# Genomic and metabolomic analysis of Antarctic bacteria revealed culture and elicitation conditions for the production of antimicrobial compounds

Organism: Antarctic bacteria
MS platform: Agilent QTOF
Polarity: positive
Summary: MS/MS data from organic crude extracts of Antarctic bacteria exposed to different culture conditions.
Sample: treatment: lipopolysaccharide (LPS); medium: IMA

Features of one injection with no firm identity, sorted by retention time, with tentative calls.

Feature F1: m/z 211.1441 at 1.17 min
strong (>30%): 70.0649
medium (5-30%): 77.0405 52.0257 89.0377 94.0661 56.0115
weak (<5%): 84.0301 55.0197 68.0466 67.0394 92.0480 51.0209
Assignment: [M+H]+ of C11H18N2O2; a weak lead is Cyclo(proline-leucine), CC(C)CC1NC(=O)C2CCCN2C1=O or something close to it. Class: Carboxylic acids and derivatives. Estimated probability 0.50.
Annotated peaks: 94.0661 C6H8N+; 89.0377 C7H5+; 70.0649 C4H8N+; 56.0115 C2H2NO+
Ranked candidates for C11H18N2O2 [M+H]+: Cyclo(proline-leucine), CC(C)CC1NC(=O)C2CCCN2C1=O, p=50%; not listed, p=50%

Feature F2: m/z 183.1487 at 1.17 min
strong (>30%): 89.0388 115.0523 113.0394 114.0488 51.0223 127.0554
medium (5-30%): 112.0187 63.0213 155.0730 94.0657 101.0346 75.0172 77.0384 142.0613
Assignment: Best ion formula, uncertain: C10H19N2O+. A better scan would help confirm this. Some main peaks are unassigned, so the spectrum may be mixed.

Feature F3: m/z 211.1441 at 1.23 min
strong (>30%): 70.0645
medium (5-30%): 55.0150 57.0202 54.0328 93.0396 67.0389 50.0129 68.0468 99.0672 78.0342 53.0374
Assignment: [M+H]+ of C11H18N2O2; a weak lead is Cyclo(proline-leucine), CC(C)CC1NC(=O)C2CCCN2C1=O or something close to it. Estimated probability 0.55.
Annotated peaks: 78.0342 C5H4N+; 70.0645 C4H8N+; 54.0328 C3H4N+; 53.0374 C4H5+
Ranked candidates for C11H18N2O2 [M+H]+: Cyclo(proline-leucine), CC(C)CC1NC(=O)C2CCCN2C1=O, p=55%; not listed, p=45%

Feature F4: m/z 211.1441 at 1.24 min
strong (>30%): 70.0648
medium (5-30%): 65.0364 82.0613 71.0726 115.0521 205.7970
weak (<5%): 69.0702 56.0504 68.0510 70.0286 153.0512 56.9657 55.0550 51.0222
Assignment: C11H19N2O2+; most likely C11H18N2O2 as [M+H]+. No structure assigned. Estimated probability 0.89.
Annotated peaks: 70.0648 C4H8N+; 69.0702 C5H9+; 56.0504 C3H6N+
Ranked candidates for C11H18N2O2 [M+H]+: Cyclo(proline-leucine), CC(C)CC1NC(=O)C2CCCN2C1=O, p=22%; not listed, p=78%

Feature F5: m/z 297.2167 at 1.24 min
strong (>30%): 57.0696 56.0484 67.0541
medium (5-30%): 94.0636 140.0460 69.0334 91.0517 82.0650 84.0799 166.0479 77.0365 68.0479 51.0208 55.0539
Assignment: Small ions: 84.0799 C5H10N+, 82.0650 C5H8N+, 67.0541 C5H7+, 57.0696 C4H9+, 56.0484 C3H6N+, 55.0539 C4H7+. Often a marker: 84.0799 (lysine or pipecolate immonium); isomers are possible. Candidate ion formulas, none certain: C16H29N2O3+ (score 0.49, explains 68%).

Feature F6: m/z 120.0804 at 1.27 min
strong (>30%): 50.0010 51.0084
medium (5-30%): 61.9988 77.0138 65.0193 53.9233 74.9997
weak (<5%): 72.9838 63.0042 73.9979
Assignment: Composition C8H10N+; not identified further. A better scan would help confirm this. Estimated probability 0.97.
Annotated peaks: 50.0010 C3N+

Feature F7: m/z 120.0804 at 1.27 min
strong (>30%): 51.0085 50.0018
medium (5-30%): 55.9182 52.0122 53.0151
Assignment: Composition C8H10N+; not identified further. A better scan would help confirm this. Some main peaks are unassigned, so the spectrum may be mixed.

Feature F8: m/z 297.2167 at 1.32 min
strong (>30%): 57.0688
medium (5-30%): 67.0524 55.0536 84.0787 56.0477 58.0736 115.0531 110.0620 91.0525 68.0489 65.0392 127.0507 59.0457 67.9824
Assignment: Small ions: 65.0392 C5H5+, 57.0688 C4H9+, 56.0477 C3H6N+, 55.0536 C4H7+. Candidate ion formulas, none certain: C16H29N2O3+ (score 0.48, explains 69%).

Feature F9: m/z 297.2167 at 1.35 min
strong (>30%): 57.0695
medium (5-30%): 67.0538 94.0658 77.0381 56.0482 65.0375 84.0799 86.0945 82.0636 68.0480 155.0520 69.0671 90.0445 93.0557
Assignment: Candidate ion formulas, none certain: C16H29N2O3+ (score 0.62, explains 83%). Top candidate: [M+H]+ of C16H28N2O3. If C16H29N2O3+: main product ions: 94.0658 C6H8N+, 93.0557 C3H9O3+, 86.0945 C5H12N+, 84.0799 C5H10N+, 82.0636 C5H8N+, 77.0381 C6H5+, 68.0480 C4H6N+, 67.0538 C5H7+, 65.0375 C5H5+, 57.0695 C4H9+, 56.0482 C3H6N+.

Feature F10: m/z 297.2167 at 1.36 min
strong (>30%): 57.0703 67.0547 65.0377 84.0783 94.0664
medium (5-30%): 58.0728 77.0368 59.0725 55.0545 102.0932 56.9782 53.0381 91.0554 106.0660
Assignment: Candidate ion formulas, none certain: C16H29N2O3+ (score 0.58, explains 72%). Top candidate: [M+H]+ of C16H28N2O3. If C16H29N2O3+: fragments: 106.0660 C7H8N+, 94.0664 C6H8N+, 91.0554 C7H7+, 77.0368 C6H5+, 67.0547 C5H7+, 65.0377 C5H5+, 57.0703 C4H9+, 55.0545 C4H7+, 53.0381 C4H5+.

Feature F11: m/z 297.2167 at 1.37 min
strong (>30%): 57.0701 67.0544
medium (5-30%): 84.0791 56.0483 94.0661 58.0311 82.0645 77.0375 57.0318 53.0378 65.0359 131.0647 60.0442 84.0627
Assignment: Candidate ion formulas, none certain: C16H29N2O3+ (score 0.56, explains 82%). Top candidate: [M+H]+ of C16H28N2O3. If C16H29N2O3+: peaks explained: 94.0661 C6H8N+, 84.0791 C5H10N+, 82.0645 C5H8N+, 77.0375 C6H5+, 67.0544 C5H7+, 60.0442 C2H6NO+, 57.0701 C4H9+, 57.0318 C3H5O+, 56.0483 C3H6N+, 53.0378 C4H5+.

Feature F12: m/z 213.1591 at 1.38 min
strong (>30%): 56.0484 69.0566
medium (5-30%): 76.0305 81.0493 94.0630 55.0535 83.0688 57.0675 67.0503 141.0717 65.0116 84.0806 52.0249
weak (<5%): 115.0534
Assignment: C11H21N2O2+; most likely C11H20N2O2 as [M+H]+. No structure assigned. Estimated probability 0.73.
Annotated peaks: 115.0534 C9H7+; 84.0806 C5H10N+; 65.0116 C3HN2+; 56.0484 C3H6N+; 55.0535 C4H7+
Ranked candidates for C11H20N2O2 [M+H]+: 1,4'-Bipiperidine-1'-carboxylic acid, O=C(O)N1CCC(N2CCCCC2)CC1, p=17%; (4-hydroxypiperidin-1-yl)-piperidin-2-ylmethanone, O=C(C1CCCCN1)N1CCC(O)CC1, p=3%; not listed, p=80%

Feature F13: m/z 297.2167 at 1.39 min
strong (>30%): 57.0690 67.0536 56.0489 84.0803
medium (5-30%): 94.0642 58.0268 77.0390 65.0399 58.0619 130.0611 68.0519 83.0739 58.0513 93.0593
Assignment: Candidate ion formulas, none certain: C16H29N2O3+ (score 0.52, explains 73%). Top candidate: [M+H]+ of C16H28N2O3. If C16H29N2O3+: main product ions: 94.0642 C6H8N+, 84.0803 C5H10N+, 77.0390 C6H5+, 67.0536 C5H7+, 65.0399 C5H5+, 57.0690 C4H9+, 56.0489 C3H6N+.

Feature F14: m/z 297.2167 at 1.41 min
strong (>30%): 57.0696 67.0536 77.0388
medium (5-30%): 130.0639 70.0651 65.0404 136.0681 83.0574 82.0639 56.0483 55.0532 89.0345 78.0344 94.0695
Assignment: Best ion formula, uncertain: C16H29N2O3+. Another ion of the same compound would help confirm this. Estimated probability 0.58.
Annotated peaks: 130.0639 C9H8N+; 89.0345 C2H5N2O2+; 82.0639 C5H8N+; 78.0344 C5H4N+; 77.0388 C6H5+; 70.0651 C4H8N+; 67.0536 C5H7+; 57.0696 C4H9+; 56.0483 C3H6N+; 55.0532 C4H7+

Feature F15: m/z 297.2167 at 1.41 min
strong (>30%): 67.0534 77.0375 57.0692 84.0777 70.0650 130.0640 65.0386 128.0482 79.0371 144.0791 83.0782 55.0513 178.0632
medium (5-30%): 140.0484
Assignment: Small ions: 70.0650 C4H8N+, 65.0386 C5H5+, 57.0692 C4H9+. Often a marker: 70.0650 (proline immonium); isomers are possible. Candidate ion formulas, none certain: C16H29N2O3+ (score 0.35, explains 72%).

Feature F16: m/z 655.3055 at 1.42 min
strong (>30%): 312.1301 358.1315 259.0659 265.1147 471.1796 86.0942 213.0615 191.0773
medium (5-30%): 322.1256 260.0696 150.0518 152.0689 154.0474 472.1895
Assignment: No confident match or formula.

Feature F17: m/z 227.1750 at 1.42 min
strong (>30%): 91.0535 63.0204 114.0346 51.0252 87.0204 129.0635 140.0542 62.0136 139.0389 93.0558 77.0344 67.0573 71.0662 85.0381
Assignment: Best ion formula, uncertain: C12H23N2O2+. A better scan would help confirm this. Some main peaks are unassigned, so the spectrum may be mixed.

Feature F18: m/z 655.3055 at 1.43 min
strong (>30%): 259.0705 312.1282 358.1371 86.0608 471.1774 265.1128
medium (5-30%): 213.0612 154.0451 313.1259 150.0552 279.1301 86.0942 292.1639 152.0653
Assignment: Small ions: 86.0608 C4H8NO+.

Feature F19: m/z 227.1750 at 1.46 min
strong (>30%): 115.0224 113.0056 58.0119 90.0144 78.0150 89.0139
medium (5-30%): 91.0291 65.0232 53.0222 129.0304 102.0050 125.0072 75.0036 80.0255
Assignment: Best ion formula, uncertain: C12H23N2O2+. A better scan would help confirm this. Some main peaks are unassigned, so the spectrum may be mixed.

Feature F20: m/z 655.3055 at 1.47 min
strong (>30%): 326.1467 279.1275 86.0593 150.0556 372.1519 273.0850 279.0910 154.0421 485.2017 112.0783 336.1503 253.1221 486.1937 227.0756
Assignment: Small ions: 86.0593 C4H8NO+.

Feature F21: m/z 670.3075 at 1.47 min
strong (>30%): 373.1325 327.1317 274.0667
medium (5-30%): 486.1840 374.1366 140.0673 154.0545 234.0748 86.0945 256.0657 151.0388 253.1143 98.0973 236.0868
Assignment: Small ions: 98.0973 C6H12N+.

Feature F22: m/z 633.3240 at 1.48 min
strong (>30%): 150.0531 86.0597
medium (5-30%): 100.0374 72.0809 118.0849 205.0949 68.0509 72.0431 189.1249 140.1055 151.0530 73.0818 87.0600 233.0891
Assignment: Small ions: 118.0849 C5H12NO2+, 86.0597 C4H8NO+, 72.0809 C4H10N+, 72.0431 C3H6NO+, 68.0509 C4H6N+.

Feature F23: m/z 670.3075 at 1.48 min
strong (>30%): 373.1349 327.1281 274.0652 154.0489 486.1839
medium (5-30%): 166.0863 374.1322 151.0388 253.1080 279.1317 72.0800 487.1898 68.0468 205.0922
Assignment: Small ions: 72.0800 C4H10N+.

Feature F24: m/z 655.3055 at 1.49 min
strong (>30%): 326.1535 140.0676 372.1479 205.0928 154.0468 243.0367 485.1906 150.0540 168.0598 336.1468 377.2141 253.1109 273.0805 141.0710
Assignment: Not annotated.

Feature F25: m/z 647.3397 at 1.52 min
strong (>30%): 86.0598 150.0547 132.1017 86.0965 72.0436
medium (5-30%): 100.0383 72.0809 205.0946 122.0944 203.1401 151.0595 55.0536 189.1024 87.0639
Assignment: Small ions: 86.0965 C5H12N+, 86.0598 C4H8NO+, 72.0809 C4H10N+, 72.0436 C3H6NO+, 55.0536 C4H7+. Often a marker: 86.0965 (leucine or isoleucine immonium); isomers are possible.

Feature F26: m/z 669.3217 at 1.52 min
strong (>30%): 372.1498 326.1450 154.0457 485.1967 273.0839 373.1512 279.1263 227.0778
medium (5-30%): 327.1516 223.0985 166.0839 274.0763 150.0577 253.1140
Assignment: Unknown.

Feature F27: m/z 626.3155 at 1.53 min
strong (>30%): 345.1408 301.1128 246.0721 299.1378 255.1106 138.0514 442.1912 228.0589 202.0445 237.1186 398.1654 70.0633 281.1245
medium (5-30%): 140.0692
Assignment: Small ions: 70.0633 C4H8N+. Often a marker: 70.0633 (proline immonium); isomers are possible.

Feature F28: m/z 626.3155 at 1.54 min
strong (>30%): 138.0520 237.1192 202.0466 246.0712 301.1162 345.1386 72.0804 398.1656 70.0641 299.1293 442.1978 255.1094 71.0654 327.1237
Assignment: Small ions: 72.0804 C4H10N+, 70.0641 C4H8N+. Often a marker: 70.0641 (proline immonium); isomers are possible.

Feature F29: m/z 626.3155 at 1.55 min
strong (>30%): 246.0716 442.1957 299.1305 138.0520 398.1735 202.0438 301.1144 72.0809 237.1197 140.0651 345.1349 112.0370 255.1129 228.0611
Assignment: Small ions: 72.0809 C4H10N+.
